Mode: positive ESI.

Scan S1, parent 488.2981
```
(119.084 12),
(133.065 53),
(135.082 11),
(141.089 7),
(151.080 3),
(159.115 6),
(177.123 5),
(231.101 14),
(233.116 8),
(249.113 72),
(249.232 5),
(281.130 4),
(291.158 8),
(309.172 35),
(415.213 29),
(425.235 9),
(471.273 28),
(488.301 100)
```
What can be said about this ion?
Tentative composition C28H42NO6+. It comes off at 1.4 min.
Assigned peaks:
  m/z 133.065 C9H9O+
  m/z 135.082 C9H11O+
  m/z 231.101 C14H15O3+
  m/z 249.113 C14H17O4+
  m/z 291.158 C17H23O4+ loss of C11H19NO2
  m/z 309.172 C17H25O5+ loss of C11H17NO
  m/z 415.213 C24H31O6+ loss of C4H11N
  m/z 425.235 C26H33O5+ loss of C2H9NO
  m/z 471.273 C28H39O6+ loss of NH3
  m/z 488.301 precursor

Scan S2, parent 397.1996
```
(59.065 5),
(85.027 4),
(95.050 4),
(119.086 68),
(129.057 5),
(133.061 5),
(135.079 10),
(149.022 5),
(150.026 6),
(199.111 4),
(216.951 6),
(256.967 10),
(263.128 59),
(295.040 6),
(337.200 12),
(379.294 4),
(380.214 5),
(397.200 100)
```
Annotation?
Likely formula C24H28O5 ([M+H]+, ion C24H29O5+). This scan alone may not settle the call. It comes off at 1.1 min.
Assigned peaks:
  m/z 95.050 C6H7O+
  m/z 119.086 C9H11+
  m/z 199.111 C14H15O+ loss of C10H14O4
  m/z 263.128 C15H19O4+ loss of C9H10O
  m/z 397.200 precursor

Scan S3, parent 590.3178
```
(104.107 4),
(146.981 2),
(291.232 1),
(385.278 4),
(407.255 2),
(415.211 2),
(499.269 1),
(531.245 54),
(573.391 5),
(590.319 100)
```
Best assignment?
Tentative composition C30H50NNaO7P+. It comes off at 1.3 min.

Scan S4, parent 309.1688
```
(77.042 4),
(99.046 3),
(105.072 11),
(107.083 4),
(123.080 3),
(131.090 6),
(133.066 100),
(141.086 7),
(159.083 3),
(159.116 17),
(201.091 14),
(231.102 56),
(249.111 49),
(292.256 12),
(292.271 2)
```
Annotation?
Likely formula C17H24O5 ([M+H]+, ion C17H25O5+). It comes off at 1.4 min.
Assigned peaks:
  m/z 133.066 C9H9O+ loss of C8H16O4
  m/z 159.116 C12H15+ loss of C5H10O5
  m/z 231.102 C14H15O3+ loss of C3H10O2
  m/z 249.111 C14H17O4+ loss of C3H8O

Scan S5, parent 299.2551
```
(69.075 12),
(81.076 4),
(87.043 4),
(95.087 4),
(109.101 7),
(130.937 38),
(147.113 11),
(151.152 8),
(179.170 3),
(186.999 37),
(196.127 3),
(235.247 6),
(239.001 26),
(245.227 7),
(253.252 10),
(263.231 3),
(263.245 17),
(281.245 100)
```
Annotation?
Tentative composition C18H35O3+. This scan alone may not settle the call. It comes off at 1.0 min.

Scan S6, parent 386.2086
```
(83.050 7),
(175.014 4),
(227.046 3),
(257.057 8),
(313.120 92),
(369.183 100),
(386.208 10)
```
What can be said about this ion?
Tentative composition C19H33NO5P+. It comes off at 0.9 min.
Assigned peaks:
  m/z 83.050 C5H7O+
  m/z 257.057 C11H14O5P+ loss of C8H19N
  m/z 313.120 C15H22O5P+ loss of C4H11N
  m/z 369.183 C19H30O5P+ loss of NH3
  m/z 386.208 precursor

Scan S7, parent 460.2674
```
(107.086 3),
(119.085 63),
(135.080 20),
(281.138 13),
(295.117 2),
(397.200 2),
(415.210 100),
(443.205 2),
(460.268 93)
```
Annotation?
Tentative composition C26H38NO6+. It comes off at 0.8 min.
Assigned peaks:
  m/z 119.085 C9H11+
  m/z 135.080 C9H11O+
  m/z 281.138 C15H21O5+ loss of C11H17NO
  m/z 415.210 C24H31O6+ loss of C2H7N
  m/z 460.268 precursor

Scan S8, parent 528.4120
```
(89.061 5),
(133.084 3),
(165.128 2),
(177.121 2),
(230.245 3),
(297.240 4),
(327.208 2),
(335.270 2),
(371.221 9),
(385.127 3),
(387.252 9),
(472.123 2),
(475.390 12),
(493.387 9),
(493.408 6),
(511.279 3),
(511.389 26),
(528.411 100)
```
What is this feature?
Tentative composition C26H58NO9+. This scan alone may not settle the call. It comes off at 1.1 min.

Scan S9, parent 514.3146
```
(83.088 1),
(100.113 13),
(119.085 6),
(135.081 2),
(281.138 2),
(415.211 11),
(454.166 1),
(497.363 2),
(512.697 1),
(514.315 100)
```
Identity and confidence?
Low-mass fragments fit 119.085 C9H11+, 100.113 C6H14N+. Ranked ion formulas (unconfirmed): C30H44NO6+ 0.43. It comes off at 0.8 min.

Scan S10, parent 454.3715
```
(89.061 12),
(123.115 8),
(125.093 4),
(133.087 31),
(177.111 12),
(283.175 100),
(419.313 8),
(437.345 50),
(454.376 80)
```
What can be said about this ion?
[M+NH4]+ of C23H48O7; a weak lead is CCCCCCCCCCCOCCOCCOCCOCCOCCOCCO or something close to it. Class: Organooxygen compounds. It comes off at 1.4 min.
Assigned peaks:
  m/z 133.087 C6H13O3+
  m/z 177.111 C8H17O4+
  m/z 283.175 C12H27O7+ loss of C11H25N
  m/z 454.376 precursor
Ranked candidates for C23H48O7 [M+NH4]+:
  CCCCCCCCCCCOCCOCCOCCOCCOCCOCCO, p=0.39
  CCCCCCCCCC(C)OCCOCCOCCOCCOCCOCCO (in silico), p=0.03
  not listed, p=0.58

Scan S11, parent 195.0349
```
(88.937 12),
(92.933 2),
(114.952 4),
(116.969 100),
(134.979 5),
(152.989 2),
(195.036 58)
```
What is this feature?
Likely inorganic or metal-containing ion. It comes off at 1.2 min.

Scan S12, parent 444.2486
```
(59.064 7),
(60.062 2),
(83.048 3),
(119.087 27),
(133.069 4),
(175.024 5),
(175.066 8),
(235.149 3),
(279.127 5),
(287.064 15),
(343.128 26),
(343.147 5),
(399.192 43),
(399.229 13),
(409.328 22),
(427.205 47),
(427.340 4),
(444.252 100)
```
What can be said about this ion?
Mass differences fit CH3NO to 399.229, C2H7N to 399.192. Low-mass fragments fit 119.087 C9H11+. It comes off at 1.0 min.

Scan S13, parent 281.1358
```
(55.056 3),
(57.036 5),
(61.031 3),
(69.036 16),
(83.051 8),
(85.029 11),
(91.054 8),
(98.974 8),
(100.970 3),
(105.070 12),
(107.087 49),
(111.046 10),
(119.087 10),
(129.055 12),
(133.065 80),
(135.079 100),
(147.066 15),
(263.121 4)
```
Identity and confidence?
Ion formula C15H21O5+; adduct and structure open. It comes off at 0.8 min.
Assigned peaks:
  m/z 85.029 C4H5O2+ loss of C11H16O3
  m/z 91.054 C7H7+ loss of C8H14O5
  m/z 105.070 C8H9+ loss of C7H12O5
  m/z 107.087 C8H11+ loss of C7H10O5
  m/z 119.087 C9H11+ loss of C6H10O5
  m/z 129.055 C6H9O3+ loss of C9H12O2
  m/z 133.065 C9H9O+ loss of C6H12O4
  m/z 147.066 C6H11O4+ loss of C9H10O

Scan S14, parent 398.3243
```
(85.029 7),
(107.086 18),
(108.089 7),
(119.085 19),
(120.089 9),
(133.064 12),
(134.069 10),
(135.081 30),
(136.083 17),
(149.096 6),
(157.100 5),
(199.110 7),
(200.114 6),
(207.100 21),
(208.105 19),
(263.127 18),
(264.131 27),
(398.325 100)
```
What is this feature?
Tentative composition C23H44NO4+. It comes off at 1.3 min.

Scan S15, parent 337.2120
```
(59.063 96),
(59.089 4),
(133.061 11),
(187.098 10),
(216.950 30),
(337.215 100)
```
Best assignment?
Tentative composition C18H34KO3+. Another ion of the same compound would help confirm this. Some main peaks are unassigned, so the spectrum may be mixed. It comes off at 1.2 min.

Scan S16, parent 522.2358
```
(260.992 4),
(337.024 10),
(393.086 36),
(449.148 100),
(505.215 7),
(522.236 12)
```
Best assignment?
Ranked ion formulas (unconfirmed): C23H40NO10S+ 0.20. It comes off at 1.0 min.

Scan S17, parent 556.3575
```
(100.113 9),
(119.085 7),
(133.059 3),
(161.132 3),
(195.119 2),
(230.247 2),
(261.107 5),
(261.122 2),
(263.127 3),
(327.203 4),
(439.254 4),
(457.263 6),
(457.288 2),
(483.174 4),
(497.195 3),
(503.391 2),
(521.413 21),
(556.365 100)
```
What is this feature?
Low-mass fragments fit 119.085 C9H11+, 100.113 C6H14N+. It comes off at 1.0 min.

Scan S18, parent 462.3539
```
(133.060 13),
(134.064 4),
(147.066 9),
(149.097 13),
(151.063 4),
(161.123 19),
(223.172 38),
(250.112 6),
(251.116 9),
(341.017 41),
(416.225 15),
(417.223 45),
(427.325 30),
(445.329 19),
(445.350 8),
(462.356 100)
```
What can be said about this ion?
Tentative composition C28H48NO4+. This scan alone may not settle the call. Some main peaks are unassigned, so the spectrum may be mixed. It comes off at 1.3 min.

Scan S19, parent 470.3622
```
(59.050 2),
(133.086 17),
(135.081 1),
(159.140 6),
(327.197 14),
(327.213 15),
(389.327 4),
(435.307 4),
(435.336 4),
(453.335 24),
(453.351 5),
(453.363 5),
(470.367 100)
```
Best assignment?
Ranked ion formulas (unconfirmed): C30H48NO3+ 0.72. If C30H48NO3+: peaks explained: 453.335 C30H45O3+, 327.197 C21H27O3+, 135.081 C9H11O+, 59.050 C3H7O+. It comes off at 0.9 min.

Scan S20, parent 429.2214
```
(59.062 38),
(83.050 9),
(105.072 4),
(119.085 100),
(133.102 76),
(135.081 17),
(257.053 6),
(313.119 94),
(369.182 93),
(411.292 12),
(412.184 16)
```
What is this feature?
Low-mass fragments fit 133.102 C10H13+, 119.085 C9H11+, 83.050 C5H7O+. It comes off at 0.9 min.

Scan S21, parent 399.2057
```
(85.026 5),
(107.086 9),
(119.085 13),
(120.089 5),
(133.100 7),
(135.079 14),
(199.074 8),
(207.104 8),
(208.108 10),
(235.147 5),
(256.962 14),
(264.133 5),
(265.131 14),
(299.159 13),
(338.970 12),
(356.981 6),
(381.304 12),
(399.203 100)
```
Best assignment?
Low-mass fragments fit 119.085 C9H11+, 107.086 C8H11+. It comes off at 1.3 min.

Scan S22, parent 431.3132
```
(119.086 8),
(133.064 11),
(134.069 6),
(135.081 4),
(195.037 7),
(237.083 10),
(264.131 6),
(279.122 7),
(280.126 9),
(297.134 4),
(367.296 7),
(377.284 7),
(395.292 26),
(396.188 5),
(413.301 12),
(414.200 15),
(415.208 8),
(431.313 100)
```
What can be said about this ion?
[M+H]+ of C27H42O4, probably CC(CCCC(C)C1CCC2C3C(O)CC4=CC(=O)CCC4(C)C3CCC12C)C(=O)O. It comes off at 0.8 min.

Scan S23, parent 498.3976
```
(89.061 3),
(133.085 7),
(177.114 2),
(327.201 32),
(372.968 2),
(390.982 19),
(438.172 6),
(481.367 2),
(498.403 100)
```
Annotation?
Likely formula C25H52O8 ([M+NH4]+, ion C25H56NO8+). Class: Organooxygen compounds. This scan alone may not settle the call. It comes off at 1.4 min.
Assigned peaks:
  m/z 327.201 C14H31O8+ loss of C11H25N
  m/z 498.403 precursor
Ranked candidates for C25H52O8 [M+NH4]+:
  CCCCCCCCCCCOCCOCCOCCOCCOCCOCCOCCO, p=0.30
  CCCCCCCCCC(C)OCCOCCOCCOCCOCCOCCOCCO (in silico), p=0.06
  not listed, p=0.64

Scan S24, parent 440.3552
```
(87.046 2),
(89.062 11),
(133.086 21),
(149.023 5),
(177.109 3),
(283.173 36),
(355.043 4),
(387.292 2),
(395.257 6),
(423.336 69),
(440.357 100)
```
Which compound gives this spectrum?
Ion formula C22H50NO7+; adduct and structure open. This scan alone may not settle the call. It comes off at 1.2 min.

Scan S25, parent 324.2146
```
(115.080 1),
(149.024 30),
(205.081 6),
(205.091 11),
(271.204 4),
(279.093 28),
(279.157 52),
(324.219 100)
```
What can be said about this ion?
Ion formula C18H30NO4+; adduct and structure open. This scan alone may not settle the call. It comes off at 1.2 min.

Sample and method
Organism: Homo sapiens
Study design: Serum from breast cancer patients was profiled by untargeted metabolomics and lipidomics before and after 3 months of aromatase inhibitor therapy. Half of the patients stopped treatment within 6 months because of arthralgia; the other half stayed on therapy for at least 24 months without significant arthralgia. The aim is to find the effects of therapy and profile changes linked to symptoms.
Treatment: aromatase inhibitor therapy
Clinical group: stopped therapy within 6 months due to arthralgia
Material: serum
Method: positive mode
Time: 3 months
Dataset: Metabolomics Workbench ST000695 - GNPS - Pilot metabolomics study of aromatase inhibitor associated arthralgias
